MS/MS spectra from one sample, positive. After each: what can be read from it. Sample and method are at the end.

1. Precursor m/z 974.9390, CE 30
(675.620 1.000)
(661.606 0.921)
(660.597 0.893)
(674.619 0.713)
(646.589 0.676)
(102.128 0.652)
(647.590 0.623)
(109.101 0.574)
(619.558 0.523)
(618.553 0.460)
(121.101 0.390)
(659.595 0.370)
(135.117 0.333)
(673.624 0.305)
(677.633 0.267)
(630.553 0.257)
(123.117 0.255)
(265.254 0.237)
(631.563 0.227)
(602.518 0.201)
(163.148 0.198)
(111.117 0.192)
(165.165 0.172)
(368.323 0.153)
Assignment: Fragments with one fitting formula: 163.148 C12H19+, 123.117 C9H15+, 121.101 C9H13+, 109.101 C8H13+, 102.128 C6H16N+. Formula: undetermined. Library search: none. The spectrum may be mixed. Observed at 21.5 min.

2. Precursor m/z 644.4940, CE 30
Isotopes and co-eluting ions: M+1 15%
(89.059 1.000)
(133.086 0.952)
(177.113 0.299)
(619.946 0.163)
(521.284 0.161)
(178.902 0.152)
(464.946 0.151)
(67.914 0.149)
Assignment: Likely formula C32H66O11 ([M+NH4]+, ion C32H70NO11+). A better scan would help confirm this. Estimated probability 0.79. Observed at 21.6 min.
Candidates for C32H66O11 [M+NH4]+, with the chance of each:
CCCCCCCCCCCCOCCOCCOCCOCCOCCOCCOCCOCCOCCOCCO: 42%
CCCCCCOCCOCCOCCOCCOCCOCCOCCOCCOCCOCCOCCCCCC: 7%
something else: 51%

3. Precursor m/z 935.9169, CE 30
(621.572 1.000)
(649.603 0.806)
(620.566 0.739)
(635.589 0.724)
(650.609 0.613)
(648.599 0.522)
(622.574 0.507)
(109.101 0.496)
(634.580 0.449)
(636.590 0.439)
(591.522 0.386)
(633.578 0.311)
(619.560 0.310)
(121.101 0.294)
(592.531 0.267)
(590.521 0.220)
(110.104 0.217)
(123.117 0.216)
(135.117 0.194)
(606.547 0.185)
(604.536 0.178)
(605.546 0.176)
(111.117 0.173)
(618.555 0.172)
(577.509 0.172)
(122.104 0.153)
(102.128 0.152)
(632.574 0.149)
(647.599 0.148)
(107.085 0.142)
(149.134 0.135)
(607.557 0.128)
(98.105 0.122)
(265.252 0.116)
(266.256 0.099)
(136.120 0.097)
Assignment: Fragments with one fitting formula: 123.117 C9H15+, 121.101 C9H13+, 111.117 C8H15+, 109.101 C8H13+, 102.128 C6H16N+. Formula: undetermined. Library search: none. Observed at 21.6 min.

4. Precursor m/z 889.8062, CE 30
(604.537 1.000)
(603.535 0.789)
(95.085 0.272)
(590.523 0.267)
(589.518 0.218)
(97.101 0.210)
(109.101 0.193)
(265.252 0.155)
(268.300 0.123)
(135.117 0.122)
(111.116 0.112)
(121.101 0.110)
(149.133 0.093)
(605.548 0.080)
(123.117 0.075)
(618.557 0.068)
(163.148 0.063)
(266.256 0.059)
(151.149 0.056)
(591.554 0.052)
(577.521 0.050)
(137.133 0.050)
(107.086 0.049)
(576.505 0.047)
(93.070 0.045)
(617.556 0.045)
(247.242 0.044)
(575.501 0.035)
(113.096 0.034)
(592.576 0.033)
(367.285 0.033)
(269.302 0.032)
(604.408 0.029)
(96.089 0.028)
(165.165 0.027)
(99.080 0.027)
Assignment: Ion formula probably C56H106NO6+. The selected precursor is its M+1 isotope peak. Estimated probability 0.89. The spectrum may be mixed. Observed at 21.6 min.

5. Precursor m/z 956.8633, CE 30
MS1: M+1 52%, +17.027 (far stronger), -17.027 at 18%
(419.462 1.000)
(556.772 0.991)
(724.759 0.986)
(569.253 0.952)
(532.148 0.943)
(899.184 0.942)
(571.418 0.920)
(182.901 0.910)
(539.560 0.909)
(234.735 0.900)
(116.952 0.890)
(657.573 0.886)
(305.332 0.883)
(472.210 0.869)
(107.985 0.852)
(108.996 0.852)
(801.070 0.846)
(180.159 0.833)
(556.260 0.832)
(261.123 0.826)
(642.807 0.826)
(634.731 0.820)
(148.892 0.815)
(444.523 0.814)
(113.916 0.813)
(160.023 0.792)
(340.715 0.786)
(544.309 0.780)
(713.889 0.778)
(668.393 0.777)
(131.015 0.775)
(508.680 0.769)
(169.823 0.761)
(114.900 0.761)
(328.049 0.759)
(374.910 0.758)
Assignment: Ion formula probably C61H114NO6+. Some main peaks are unassigned, so the spectrum may be mixed. Observed at 21.6 min.

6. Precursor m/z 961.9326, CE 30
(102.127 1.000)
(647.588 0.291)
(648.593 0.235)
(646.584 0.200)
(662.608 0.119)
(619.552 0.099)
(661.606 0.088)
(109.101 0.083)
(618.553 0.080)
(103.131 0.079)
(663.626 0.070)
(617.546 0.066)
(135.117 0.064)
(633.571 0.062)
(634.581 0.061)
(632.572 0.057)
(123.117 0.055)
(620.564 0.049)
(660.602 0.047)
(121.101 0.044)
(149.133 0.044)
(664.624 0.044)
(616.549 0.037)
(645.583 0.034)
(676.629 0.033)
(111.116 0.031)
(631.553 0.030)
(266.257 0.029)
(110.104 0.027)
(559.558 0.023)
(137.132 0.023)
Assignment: Fragments with one fitting formula: 135.117 C10H15+, 109.101 C8H13+, 102.127 C6H16N+. Formula: undetermined. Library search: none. The spectrum may be mixed. Observed at 21.6 min.

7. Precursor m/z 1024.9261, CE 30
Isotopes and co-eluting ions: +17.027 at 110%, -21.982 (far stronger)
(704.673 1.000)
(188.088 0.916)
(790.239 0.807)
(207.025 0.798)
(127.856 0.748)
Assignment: Composition C66H122NO6+; not identified further. A better scan would help confirm this. Some main peaks are unassigned, so the spectrum may be mixed. Observed at 21.6 min.

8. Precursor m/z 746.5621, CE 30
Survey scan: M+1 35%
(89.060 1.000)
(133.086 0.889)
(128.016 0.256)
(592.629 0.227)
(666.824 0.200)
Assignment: Fragment formulas: 133.086 C6H13O3+, 89.060 C4H9O2+. Likely formula C37H76O13 ([M+NH4]+, ion C37H80NO13+). Estimated probability 0.72. Observed at 21.6 min.
Candidates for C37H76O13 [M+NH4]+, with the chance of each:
CCCCCCCCCCCCCOCCOCCOCCOCCOCCOCCOCCOCCOCCOCCOCCOCCO: 10%
something else: 90%

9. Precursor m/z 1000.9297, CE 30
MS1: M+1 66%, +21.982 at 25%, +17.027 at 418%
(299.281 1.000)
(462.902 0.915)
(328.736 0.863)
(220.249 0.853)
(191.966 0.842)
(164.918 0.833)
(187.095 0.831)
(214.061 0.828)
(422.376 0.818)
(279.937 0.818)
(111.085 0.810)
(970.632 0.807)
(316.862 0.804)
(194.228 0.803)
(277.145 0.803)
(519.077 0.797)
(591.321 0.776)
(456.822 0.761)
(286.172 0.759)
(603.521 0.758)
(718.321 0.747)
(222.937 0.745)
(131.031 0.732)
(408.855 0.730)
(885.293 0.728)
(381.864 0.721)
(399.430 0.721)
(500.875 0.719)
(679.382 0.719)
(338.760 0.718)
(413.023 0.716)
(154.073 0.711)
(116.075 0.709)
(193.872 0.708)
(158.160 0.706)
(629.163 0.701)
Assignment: Ion formula probably C64H122NO6+. A better scan would help confirm this. Some main peaks are unassigned, so the spectrum may be mixed. Observed at 21.6 min.

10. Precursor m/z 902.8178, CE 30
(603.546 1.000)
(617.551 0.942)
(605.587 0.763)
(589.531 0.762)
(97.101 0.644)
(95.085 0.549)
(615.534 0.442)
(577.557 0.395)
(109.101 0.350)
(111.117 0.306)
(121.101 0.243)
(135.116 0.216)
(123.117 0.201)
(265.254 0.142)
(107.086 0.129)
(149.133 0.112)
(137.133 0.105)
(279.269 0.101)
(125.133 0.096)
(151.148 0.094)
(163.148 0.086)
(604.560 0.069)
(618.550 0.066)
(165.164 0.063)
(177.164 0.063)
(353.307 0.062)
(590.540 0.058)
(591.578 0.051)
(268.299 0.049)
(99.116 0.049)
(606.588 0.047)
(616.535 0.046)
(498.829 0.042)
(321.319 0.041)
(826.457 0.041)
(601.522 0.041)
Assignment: Assigned ions: 617.551 C40H73O4+, 605.587 C40H77O3+, 97.101 C7H13+, 95.085 C7H11+. Composition C57H108NO6+; not identified further. Class: Glycerolipids. Estimated probability 0.98. The spectrum may be mixed. Observed at 21.6 min.

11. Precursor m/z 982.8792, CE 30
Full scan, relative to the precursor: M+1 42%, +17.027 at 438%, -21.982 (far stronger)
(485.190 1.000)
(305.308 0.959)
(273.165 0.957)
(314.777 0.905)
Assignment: Ion formula probably C63H116NO6+. Observed at 21.6 min.

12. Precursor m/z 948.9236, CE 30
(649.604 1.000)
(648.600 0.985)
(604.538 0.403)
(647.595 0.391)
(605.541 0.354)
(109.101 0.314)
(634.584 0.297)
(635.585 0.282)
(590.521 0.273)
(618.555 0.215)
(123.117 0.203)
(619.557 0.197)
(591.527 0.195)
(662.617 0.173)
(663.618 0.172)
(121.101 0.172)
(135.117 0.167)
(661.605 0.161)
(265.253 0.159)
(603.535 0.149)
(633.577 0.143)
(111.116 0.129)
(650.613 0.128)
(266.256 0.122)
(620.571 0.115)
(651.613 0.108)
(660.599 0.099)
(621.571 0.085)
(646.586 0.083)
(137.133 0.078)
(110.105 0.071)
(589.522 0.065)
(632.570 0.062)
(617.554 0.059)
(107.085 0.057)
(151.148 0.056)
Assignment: Fragments with one fitting formula: 135.117 C10H15+, 123.117 C9H15+, 121.101 C9H13+, 111.116 C8H15+, 109.101 C8H13+. Formula: undetermined. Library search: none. The spectrum may be mixed. Observed at 21.6 min.

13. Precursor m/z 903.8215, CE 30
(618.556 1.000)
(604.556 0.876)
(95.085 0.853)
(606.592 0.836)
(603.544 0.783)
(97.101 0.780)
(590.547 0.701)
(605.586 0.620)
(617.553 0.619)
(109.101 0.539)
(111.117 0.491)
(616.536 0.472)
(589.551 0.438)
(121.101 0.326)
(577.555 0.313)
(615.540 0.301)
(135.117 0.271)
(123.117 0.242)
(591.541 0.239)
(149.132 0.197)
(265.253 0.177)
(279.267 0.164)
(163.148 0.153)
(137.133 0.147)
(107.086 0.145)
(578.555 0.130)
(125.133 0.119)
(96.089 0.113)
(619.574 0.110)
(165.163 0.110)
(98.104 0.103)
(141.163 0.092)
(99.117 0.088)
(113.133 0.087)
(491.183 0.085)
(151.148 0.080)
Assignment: Composition C57H108NO6+; not identified further. The selected precursor is its M+1 isotope peak. Estimated probability 0.97. The spectrum may be mixed. Observed at 21.6 min.

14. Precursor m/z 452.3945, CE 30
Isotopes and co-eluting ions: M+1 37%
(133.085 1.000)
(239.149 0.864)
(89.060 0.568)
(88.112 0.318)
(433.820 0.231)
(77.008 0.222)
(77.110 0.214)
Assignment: Ion formula probably C24H54NO6+. Class: Organooxygen compounds. Estimated probability 0.80. Observed at 21.6 min.

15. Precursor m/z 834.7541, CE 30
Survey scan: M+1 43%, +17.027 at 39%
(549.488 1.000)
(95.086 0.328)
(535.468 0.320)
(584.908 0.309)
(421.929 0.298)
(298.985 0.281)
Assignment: Fragment formulas: 549.488 C35H65O4+, 95.086 C7H11+. Ion formula probably C52H100NO6+. Observed at 21.6 min.

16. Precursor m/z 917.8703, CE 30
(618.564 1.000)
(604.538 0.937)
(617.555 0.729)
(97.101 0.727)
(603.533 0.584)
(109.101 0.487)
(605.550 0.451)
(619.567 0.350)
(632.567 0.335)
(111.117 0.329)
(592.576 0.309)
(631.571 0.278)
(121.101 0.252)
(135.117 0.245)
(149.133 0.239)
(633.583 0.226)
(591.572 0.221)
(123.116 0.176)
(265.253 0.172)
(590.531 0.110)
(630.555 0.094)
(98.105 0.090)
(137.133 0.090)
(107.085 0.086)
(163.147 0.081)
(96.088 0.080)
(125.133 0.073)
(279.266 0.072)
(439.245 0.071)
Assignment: Composition C59H114NO5+; not identified further. The selected precursor is its M+1 isotope peak. Observed at 21.6 min.

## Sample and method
Species: Caenorhabditis elegans
MS platform: Thermo Orbitrap ID-X Tribrid
Study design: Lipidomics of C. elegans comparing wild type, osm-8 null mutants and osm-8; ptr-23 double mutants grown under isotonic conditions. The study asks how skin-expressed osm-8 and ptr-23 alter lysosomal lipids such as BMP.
Method: positive mode lipidomics, C18
Medium: NGM plates with OP50, 51 mM NaCl
Material: whole worms (day 1 adults)
Genotype: wild type
Time: day 1 adult
Title: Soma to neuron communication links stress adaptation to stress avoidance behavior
